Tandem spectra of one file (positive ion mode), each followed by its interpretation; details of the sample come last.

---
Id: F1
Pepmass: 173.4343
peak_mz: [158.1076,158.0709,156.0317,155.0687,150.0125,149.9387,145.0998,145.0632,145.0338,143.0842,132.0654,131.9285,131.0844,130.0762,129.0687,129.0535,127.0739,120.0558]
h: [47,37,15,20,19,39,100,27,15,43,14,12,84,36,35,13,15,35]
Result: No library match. No formula scored well. RT 346 s.

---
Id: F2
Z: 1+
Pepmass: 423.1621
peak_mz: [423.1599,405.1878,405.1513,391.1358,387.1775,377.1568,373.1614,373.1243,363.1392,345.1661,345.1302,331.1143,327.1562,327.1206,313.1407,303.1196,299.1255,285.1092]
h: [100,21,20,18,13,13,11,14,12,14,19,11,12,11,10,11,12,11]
ion: ["C21H27O9+ precursor",null,"C21H25O8+","C20H23O8+",null,"C20H25O7+",null,"C20H21O7+",null,"C20H25O5+","C19H21O6+","C18H19O6+","C20H23O4+","C19H19O5+","C19H21O4+","C17H19O5+","C18H19O4+","C17H17O4+"]
Result: Likely formula C21H26O9 ([M+H]+, ion C21H27O9+). RT 347 s.

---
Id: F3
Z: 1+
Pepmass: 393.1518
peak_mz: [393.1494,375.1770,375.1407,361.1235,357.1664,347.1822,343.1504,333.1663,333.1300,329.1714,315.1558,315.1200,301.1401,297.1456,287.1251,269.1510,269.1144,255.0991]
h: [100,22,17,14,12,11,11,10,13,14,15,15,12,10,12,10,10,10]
ion: ["C20H25O8+ precursor",null,"C20H23O7+",null,null,null,null,null,"C18H21O6+",null,"C19H23O4+","C18H19O5+","C18H21O4+","C19H21O3+","C17H19O4+","C18H21O2+","C17H17O3+","C16H15O3+"]
Result: Likely formula C20H24O8 ([M+H]+, ion C20H25O8+). RT 348 s.

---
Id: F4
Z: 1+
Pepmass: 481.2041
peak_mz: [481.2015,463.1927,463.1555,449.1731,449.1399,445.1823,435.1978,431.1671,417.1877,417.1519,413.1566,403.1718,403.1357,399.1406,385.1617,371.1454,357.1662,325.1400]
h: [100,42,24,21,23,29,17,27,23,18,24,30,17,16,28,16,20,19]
ion: ["C24H33O10+ precursor","C24H31O9+",null,null,null,"C24H29O8+","C23H31O8+","C23H27O8+","C23H29O7+","C22H25O8+","C23H25O7+","C22H27O7+","C21H23O8+","C22H23O7+","C22H25O6+","C21H23O6+","C21H25O5+",null]
Result: Likely formula C24H32O10 ([M+H]+, ion C24H33O10+). RT 348 s.

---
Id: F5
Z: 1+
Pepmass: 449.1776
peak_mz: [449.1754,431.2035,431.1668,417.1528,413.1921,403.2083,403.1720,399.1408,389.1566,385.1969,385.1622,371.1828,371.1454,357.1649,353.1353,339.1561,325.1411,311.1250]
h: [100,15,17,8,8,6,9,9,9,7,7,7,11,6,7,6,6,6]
ion: ["C23H29O9+ precursor",null,"C23H27O8+",null,null,null,"C22H27O7+","C22H23O7+","C21H25O7+",null,"C22H25O6+","C22H27O5+","C21H23O6+",null,"C21H21O5+","C21H23O4+","C20H21O4+","C19H19O4+"]
Result: Likely formula C23H28O9 ([M+H]+, ion C23H29O9+). RT 350 s.

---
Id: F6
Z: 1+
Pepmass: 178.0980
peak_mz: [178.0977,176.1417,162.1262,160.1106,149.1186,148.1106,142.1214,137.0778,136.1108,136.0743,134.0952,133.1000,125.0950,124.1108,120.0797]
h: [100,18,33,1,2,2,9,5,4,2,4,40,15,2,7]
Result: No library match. No formula scored well. Neutral losses: HCl to 142.1214. Fragments with one fitting formula: 142.1214 C8H16NO+, 136.0743 C8H10NO+, 134.0952 C9H12N+, 133.1000 C10H13+, 125.0950 C8H13O+, 120.0797 C8H10N+. Possible markers: 120.0797 (phenylalanine immonium). RT 350 s.

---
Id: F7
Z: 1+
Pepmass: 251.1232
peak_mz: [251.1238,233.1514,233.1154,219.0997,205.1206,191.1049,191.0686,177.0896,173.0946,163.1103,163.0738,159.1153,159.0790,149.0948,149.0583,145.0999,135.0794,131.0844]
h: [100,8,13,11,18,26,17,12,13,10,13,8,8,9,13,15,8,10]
ion: ["C12H20NaO4+ precursor",null,null,null,null,"C12H15O2+",null,"C11H13O2+","C12H13O+","C11H15O+","C10H11O2+","C12H15+","C11H11O+","C10H13O+","C9H9O2+","C11H13+","C9H11O+","C10H11+"]
Result: Likely formula C12H20O4 ([M+Na]+, ion C12H20NaO4+). A better scan would help confirm this. RT 352 s.

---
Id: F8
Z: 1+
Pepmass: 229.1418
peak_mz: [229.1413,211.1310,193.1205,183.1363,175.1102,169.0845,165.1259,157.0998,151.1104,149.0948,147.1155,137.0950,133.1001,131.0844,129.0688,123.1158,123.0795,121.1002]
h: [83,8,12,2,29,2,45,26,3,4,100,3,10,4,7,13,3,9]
ion: ["C12H21O4+ precursor","C12H19O3+","C12H17O2+",null,"C12H15O+",null,"C11H17O+","C12H13+",null,"C10H13O+","C11H15+",null,"C10H13+",null,"C10H9+","C9H15+",null,"C9H13+"]
Result: A weak lead: FA 12:2;O2, C12H20O4, [M+H]+. RT 357 s.

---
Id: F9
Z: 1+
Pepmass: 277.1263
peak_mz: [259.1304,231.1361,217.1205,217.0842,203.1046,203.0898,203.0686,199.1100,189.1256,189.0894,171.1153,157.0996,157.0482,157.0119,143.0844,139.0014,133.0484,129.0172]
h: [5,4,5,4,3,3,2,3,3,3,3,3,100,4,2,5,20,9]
ion: [null,null,null,null,null,null,null,null,null,null,null,null,"C7H9O4+",null,null,null,"C5H9O4+","C5H5O4+"]
Result: Tentatively Triethyl citrate, CCOC(=O)CC(O)(CC(=O)OCC)C(=O)OCC (C12H20O7, [M+H]+). RT 359 s.
Structure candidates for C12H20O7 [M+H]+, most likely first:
- 62% Triethyl citrate, CCOC(=O)CC(O)(CC(=O)OCC)C(=O)OCC
- 38% not listed

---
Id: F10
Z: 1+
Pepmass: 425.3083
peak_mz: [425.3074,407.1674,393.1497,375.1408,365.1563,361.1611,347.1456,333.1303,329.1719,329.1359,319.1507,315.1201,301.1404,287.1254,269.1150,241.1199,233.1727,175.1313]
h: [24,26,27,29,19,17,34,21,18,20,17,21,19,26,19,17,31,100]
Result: Best ion formula, uncertain: C21H45O8+. A better scan would help confirm this. Much of the strong signal is not assigned to this ion. RT 363 s.

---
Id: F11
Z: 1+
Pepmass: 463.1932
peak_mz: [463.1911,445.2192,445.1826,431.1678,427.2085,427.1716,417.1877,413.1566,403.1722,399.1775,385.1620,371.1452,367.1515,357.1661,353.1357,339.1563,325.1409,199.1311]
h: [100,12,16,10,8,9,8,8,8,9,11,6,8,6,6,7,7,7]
ion: ["C24H31O9+ precursor",null,"C24H29O8+","C23H27O8+",null,"C24H27O7+","C23H29O7+","C23H25O7+","C22H27O7+","C23H27O6+","C22H25O6+","C21H23O6+","C22H23O5+","C21H25O5+","C21H21O5+","C21H23O4+","C20H21O4+","C11H19O3+"]
Result: Likely formula C24H30O9 ([M+H]+, ion C24H31O9+). RT 365 s.

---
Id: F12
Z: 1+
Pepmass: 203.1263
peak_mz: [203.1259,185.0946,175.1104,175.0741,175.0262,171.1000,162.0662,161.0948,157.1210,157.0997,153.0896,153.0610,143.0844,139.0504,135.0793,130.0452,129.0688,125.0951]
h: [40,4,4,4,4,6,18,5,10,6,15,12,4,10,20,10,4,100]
ion: ["C10H19O4+ precursor",null,null,null,null,"C9H15O3+",null,null,"C9H17O2+",null,"C9H13O2+",null,null,null,"C9H11O+",null,null,"C8H13O+"]
Result: [M+H]+ of C10H18O4; a weak lead is COC(=O)CCCCCCCC(=O)O or something close to it. RT 371 s.
Structure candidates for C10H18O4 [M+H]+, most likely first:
- 21% COC(=O)CCCCCCCC(=O)O
- 9% Sebacic acid, O=C(O)CCCCCCCCC(=O)O
- 70% not listed

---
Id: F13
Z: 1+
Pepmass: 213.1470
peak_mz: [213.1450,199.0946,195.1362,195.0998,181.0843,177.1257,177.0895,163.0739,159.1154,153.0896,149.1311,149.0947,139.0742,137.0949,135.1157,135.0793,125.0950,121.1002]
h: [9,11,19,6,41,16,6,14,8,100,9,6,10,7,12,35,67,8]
ion: ["C12H21O3+ precursor",null,"C12H19O2+",null,null,"C12H17O+",null,null,"C12H15+","C9H13O2+","C11H17+","C10H13O+","C8H11O2+","C9H13O+","C10H15+","C9H11O+","C8H13O+","C9H13+"]
Result: Likely formula C12H20O3 ([M+H]+, ion C12H21O3+). RT 372 s.

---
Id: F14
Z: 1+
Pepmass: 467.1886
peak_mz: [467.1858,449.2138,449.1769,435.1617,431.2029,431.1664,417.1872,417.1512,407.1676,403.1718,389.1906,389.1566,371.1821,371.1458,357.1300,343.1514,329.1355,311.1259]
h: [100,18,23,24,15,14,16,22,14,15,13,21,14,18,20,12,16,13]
ion: ["C23H31O10+ precursor",null,"C23H29O9+","C22H27O9+",null,"C23H27O8+",null,"C22H25O8+","C21H27O8+","C22H27O7+",null,"C21H25O7+","C22H27O5+","C21H23O6+","C20H21O6+","C20H23O5+","C19H21O5+",null]
Result: Likely formula C23H30O10 ([M+H]+, ion C23H31O10+). RT 375 s.

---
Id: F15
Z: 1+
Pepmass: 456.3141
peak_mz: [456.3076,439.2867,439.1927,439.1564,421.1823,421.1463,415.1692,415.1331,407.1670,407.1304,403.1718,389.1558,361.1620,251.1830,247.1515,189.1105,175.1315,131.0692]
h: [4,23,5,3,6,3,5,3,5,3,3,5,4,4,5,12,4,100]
ion: ["C21H46NO9+ precursor","C21H43O9+",null,null,null,null,null,null,null,null,null,null,null,null,"C12H23O5+","C9H17O4+","C9H19O3+","C6H11O3+"]
Result: Likely formula C21H42O9 ([M+NH4]+, ion C21H46NO9+). RT 377 s.

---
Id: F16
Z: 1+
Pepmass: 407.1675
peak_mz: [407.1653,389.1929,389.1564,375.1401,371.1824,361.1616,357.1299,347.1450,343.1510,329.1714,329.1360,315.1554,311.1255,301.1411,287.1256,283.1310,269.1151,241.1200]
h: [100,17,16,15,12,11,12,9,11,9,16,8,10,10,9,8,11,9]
ion: ["C21H27O8+ precursor",null,"C21H25O7+","C20H23O7+",null,"C20H25O6+","C20H21O6+","C19H23O6+","C20H23O5+","C20H25O4+","C19H21O5+","C19H23O4+","C19H19O4+","C18H21O4+","C17H19O4+","C18H19O3+","C17H17O3+","C16H17O2+"]
Result: Likely formula C21H26O8 ([M+H]+, ion C21H27O8+). RT 377 s.

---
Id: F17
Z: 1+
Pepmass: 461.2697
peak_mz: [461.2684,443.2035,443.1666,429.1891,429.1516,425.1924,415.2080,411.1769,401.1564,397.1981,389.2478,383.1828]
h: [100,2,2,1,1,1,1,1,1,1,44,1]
ion: ["C21H42NaO9+ precursor",null,null,null,null,null,null,null,null,null,"C18H38NaO7+",null]
Result: Likely formula C21H42O9 ([M+Na]+, ion C21H42NaO9+). This ion alone may not settle the call. RT 379 s.

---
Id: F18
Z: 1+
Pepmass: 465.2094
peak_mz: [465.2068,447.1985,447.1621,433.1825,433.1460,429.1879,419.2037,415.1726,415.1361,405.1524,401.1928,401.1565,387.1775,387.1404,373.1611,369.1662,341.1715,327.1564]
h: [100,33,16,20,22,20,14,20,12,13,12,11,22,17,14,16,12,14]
ion: ["C24H33O9+ precursor","C24H31O8+",null,"C23H29O8+",null,"C24H29O7+","C23H31O7+","C23H27O7+",null,"C21H25O8+","C23H29O6+","C22H25O7+","C22H27O6+","C21H23O7+","C21H25O6+","C22H25O5+","C21H25O4+","C20H23O4+"]
Result: Likely formula C24H32O9 ([M+H]+, ion C24H33O9+). RT 379 s.

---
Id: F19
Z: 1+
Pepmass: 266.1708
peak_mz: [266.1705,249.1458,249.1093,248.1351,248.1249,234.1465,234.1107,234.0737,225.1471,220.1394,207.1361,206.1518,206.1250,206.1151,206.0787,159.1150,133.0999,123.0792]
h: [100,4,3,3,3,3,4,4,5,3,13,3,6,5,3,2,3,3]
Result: Best ion formula, uncertain: C13H25NNaO3+. This ion alone may not settle the call. RT 380 s.

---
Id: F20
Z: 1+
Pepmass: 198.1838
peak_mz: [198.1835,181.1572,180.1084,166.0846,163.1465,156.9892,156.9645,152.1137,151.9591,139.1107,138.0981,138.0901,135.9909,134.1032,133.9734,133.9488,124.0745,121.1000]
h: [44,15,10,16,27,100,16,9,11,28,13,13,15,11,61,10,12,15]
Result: Best ion formula, uncertain: C12H24NO+. May be an in-source fragment. Much of the strong signal is not assigned to this ion. RT 380 s.

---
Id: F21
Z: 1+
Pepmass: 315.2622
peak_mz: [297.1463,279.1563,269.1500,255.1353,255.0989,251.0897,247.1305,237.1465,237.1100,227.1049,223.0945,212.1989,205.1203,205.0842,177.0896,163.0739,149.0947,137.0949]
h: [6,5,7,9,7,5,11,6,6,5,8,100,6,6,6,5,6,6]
ion: [null,null,null,null,null,null,null,null,null,null,null,"C13H26NO+",null,null,null,"C10H11O2+","C10H13O+","C9H13O+"]
Result: Best ion formula, uncertain: C17H35N2O3+. RT 380 s.

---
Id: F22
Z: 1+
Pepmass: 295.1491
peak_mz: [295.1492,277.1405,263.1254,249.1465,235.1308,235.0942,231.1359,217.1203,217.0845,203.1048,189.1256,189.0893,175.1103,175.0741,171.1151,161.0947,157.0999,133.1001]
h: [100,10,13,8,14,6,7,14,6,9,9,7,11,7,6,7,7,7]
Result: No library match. No formula scored well. Fragments with one fitting formula: 171.1151 C13H15+, 157.0999 C12H13+, 133.1001 C10H13+. RT 387 s.

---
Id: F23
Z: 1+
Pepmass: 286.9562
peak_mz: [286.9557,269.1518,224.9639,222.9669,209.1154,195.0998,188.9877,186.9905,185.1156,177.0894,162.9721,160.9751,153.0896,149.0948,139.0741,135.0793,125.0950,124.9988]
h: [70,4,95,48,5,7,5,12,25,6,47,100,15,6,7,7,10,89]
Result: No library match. No formula scored well. RT 388 s.

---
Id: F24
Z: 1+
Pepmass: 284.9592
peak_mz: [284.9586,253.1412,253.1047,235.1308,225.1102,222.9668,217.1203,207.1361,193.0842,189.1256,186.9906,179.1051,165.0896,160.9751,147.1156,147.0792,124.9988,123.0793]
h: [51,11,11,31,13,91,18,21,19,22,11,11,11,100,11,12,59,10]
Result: Likely formula C6H12Cl3O4P ([M+H]+, ion C6H13Cl3O4P+). RT 390 s.

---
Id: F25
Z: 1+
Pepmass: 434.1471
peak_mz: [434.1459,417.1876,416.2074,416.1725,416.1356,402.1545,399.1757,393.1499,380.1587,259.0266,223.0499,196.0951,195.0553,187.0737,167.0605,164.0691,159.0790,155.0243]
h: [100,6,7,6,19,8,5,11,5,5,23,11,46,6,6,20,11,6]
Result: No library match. No formula scored well. Neutral losses: H2O to 416.1356. RT 394 s.

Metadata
Listed for the study as a whole: Synechococcus, environmental samples
MS platform: Orbitrap Fusion
Preparation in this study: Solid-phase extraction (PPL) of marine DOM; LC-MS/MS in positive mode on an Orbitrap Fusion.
Sample metadata: method: positive mode MS2, Orbitrap Fusion; material: algal extract diluted in marine DOM
Project: DOM Interlab-LCMS 2021 - lab20
Repository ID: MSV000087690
